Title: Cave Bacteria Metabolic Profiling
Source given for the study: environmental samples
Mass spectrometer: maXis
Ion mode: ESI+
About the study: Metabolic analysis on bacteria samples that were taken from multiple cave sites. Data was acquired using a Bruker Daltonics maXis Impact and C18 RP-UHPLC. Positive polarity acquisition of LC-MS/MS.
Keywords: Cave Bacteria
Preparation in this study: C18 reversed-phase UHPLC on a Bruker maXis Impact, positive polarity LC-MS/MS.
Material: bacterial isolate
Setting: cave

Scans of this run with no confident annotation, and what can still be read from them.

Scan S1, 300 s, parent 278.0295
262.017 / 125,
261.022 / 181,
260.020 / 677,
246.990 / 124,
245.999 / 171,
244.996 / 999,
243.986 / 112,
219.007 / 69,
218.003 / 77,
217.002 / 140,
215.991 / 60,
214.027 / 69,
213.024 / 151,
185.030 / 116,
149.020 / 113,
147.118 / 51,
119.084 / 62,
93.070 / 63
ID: Tentative composition C13H12NO2S2+. Confidence 0.57.
Assigned peaks: 260.020 C13H10NOS2+ (loss of H2O); 246.990 C12H7O2S2+ (loss of CH5N); 93.070 C7H9+

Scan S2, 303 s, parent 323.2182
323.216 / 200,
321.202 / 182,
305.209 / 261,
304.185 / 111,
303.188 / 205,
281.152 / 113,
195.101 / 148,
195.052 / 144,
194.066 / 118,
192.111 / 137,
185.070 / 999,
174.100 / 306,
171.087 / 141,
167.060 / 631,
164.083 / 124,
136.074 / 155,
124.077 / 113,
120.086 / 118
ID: Precursor loses H2O to 305.209.

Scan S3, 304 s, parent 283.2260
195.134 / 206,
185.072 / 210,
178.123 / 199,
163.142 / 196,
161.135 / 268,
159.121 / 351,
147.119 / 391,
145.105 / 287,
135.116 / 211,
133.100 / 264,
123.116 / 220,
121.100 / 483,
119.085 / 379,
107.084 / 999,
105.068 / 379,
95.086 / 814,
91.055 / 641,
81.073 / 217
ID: Low-mass fragments fit 95.086 C7H11+.

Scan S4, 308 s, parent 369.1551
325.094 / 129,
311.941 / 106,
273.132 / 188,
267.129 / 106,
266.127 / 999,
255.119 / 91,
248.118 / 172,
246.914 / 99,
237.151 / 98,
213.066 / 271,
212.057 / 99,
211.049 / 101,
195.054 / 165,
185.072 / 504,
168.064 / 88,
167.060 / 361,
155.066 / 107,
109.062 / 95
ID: Formula candidates: C19H21N4O4+ 0.28.

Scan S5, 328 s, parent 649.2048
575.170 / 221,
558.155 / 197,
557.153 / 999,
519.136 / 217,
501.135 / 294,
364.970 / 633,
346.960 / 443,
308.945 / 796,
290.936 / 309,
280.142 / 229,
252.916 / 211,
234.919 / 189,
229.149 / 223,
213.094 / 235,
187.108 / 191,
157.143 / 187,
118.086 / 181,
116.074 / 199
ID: Low-mass fragments fit 157.143 C7H17N4+, 118.086 C5H12NO2+.

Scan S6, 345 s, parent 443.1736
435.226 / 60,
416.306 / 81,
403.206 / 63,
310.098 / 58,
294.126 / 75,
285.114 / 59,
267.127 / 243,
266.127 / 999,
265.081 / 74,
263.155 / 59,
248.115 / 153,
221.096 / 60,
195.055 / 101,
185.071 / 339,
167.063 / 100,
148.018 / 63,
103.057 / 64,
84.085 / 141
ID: Formula candidates: C22H27N4O4S+ 0.10.

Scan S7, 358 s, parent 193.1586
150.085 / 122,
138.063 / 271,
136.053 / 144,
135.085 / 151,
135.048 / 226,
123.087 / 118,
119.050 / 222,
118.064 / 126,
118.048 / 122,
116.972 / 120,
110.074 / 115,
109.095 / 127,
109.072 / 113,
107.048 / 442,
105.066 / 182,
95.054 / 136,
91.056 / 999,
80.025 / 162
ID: Tentative composition C13H21O+. Much of the strong signal is not assigned to this ion.

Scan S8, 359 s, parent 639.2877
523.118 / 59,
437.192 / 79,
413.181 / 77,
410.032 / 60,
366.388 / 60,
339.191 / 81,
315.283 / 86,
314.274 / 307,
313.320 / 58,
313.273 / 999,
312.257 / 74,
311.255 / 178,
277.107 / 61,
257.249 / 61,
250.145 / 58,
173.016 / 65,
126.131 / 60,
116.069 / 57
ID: Low-mass fragments fit 116.069 C5H10NO2+.

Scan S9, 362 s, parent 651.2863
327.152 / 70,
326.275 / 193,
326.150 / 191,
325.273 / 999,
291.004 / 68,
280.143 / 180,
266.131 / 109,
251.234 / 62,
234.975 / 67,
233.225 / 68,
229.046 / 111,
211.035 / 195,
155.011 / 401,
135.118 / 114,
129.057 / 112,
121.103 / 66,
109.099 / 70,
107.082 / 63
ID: Low-mass fragments fit 135.118 C10H15+, 121.103 C9H13+.

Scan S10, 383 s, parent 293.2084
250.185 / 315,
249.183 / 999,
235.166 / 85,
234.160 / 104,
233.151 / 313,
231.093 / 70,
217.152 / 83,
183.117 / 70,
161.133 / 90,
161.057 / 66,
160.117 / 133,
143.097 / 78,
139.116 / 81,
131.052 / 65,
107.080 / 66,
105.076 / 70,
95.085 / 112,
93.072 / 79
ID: Tentative composition C16H30NaO3+. Another ion of the same compound would help confirm this. Confidence 0.82.
Assigned peaks: 235.166 C13H24NaO2+ (loss of C3H6O); 233.151 C13H22NaO2+ (loss of C3H8O); 161.133 C12H17+; 95.085 C7H11+; 93.072 C7H9+

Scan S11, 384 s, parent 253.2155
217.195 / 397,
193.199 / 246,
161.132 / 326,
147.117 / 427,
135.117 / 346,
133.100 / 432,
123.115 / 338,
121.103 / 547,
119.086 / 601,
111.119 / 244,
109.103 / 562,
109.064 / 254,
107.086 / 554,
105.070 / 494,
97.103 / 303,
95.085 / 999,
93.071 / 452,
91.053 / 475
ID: Precursor loses 2 H2O to 217.195. Low-mass fragments fit 109.103 C8H13+, 97.103 C7H13+, 93.071 C7H9+.

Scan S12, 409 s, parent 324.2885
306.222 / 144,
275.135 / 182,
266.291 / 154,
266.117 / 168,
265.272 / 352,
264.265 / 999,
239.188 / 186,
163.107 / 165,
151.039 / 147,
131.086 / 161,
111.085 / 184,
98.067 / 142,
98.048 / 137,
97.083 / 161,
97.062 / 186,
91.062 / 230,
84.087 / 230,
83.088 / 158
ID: Precursor loses C2H4O2 to 264.265.

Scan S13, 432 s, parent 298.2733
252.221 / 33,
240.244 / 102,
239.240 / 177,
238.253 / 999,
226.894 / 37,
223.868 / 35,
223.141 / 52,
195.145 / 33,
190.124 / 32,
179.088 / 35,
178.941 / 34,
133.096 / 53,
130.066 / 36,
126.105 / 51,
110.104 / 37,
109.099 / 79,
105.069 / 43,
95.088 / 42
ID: Likely formula C18H35NO2 ([M+H]+, ion C18H36NO2+). Confidence 0.79.
Assigned peaks: 238.253 C16H32N+ (loss of C2H4O2); 105.069 C8H9+

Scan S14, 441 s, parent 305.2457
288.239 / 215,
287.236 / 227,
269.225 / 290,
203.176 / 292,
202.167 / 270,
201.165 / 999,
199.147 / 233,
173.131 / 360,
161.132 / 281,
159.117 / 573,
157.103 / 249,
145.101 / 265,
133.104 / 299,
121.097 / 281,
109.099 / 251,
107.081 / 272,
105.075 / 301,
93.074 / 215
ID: Ion formula C20H33O2+; adduct and structure open. Much of the strong signal is not assigned to this ion.

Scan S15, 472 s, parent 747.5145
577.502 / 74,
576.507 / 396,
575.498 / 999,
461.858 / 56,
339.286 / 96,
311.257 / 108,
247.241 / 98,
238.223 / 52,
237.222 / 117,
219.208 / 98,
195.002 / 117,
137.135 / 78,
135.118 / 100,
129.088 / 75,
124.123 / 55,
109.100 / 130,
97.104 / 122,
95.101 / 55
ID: Tentative composition C40H76O10P+.
Assigned peaks: 339.286 C21H39O3+; 311.257 C19H35O3+; 247.241 C18H31+; 237.222 C16H29O+; 135.118 C10H15+; 109.100 C8H13+

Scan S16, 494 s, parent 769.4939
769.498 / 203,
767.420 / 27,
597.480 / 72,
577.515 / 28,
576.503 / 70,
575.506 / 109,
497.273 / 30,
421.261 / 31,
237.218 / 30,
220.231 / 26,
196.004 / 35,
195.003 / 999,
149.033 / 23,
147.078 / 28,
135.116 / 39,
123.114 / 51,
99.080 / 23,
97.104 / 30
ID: Tentative composition C40H75NaO10P+.
Assigned peaks: 769.498 C40H75NaO10P+ precursor; 195.003 C3H9NaO6P+

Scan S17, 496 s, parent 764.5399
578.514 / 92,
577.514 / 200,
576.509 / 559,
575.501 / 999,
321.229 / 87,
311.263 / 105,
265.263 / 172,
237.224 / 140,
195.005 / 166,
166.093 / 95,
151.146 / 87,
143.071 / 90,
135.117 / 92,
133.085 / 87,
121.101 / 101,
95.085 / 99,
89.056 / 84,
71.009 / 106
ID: Tentative composition C40H79NO10P+. Confidence 0.89.
Assigned peaks: 576.509 C33H71NO4P+; 321.229 C16H33O6+; 237.224 C16H29O+; 195.005 C5H8O6P+; 151.146 C11H19+; 143.071 C7H11O3+; 135.117 C10H15+; 121.101 C9H13+; 95.085 C7H11+

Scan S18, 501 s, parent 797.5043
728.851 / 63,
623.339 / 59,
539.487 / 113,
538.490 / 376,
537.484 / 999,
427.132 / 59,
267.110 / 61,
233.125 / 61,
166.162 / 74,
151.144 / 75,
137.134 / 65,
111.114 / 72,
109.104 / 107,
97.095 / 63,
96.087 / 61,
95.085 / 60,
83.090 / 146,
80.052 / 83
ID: Low-mass fragments fit 137.134 C10H17+.

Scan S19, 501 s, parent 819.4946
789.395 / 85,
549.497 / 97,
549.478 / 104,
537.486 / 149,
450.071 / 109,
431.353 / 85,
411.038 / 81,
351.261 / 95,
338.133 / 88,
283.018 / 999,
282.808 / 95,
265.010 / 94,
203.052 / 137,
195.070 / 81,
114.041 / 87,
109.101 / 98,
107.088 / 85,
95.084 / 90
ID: Tentatively the lipid PI 31:0 (C40H77O13P, [M+Na]+). Confidence 0.57.
Assigned peaks: 109.101 C8H13+

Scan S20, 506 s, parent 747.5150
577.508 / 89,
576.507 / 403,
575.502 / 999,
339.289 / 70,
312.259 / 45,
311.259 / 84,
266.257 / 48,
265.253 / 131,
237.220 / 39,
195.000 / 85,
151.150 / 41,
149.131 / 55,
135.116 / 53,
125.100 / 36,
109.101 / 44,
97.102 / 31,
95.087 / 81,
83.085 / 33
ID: Likely formula C40H75O10P ([M+H]+, ion C40H76O10P+). Confidence 0.87.
Assigned peaks: 339.289 C21H39O3+; 311.259 C19H35O3+; 265.253 C18H33O+; 151.150 C11H19+; 149.131 C11H17+; 135.116 C10H15+; 109.101 C8H13+; 95.087 C7H11+

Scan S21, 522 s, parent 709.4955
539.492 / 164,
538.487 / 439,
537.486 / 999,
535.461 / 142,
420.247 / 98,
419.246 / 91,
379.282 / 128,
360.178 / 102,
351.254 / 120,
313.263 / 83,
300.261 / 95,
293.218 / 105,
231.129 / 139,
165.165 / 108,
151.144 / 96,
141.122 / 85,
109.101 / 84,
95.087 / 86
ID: Tentative composition C37H74O10P+. Confidence 0.57.
Assigned peaks: 419.246 C17H40O9P+; 379.282 C23H39O4+; 351.254 C21H35O4+; 165.165 C12H21+; 109.101 C8H13+; 95.087 C7H11+

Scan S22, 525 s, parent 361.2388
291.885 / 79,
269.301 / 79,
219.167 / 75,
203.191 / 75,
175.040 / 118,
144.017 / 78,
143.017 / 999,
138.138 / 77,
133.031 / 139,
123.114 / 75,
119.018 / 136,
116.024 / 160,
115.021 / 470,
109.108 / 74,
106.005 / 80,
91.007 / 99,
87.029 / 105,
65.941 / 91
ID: Not annotated.

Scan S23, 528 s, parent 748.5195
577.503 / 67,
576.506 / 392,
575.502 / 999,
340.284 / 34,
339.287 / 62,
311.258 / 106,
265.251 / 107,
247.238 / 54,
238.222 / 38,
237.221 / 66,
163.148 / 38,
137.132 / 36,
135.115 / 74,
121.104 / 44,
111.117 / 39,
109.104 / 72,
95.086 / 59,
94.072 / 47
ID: Formula candidates: C39H74NO12+ 0.25.

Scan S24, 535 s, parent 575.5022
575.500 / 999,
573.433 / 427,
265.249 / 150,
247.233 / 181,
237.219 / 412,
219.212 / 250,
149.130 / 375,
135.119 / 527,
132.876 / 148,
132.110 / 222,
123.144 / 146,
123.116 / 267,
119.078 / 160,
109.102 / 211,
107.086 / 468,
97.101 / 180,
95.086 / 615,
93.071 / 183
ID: Tentative composition C37H67O4+.

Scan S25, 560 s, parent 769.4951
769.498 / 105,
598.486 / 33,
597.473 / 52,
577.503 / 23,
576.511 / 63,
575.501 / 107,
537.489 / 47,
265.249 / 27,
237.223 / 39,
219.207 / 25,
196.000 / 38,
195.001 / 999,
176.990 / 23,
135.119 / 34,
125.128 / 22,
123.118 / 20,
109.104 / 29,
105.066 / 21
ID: Tentative composition C40H75NaO10P+.
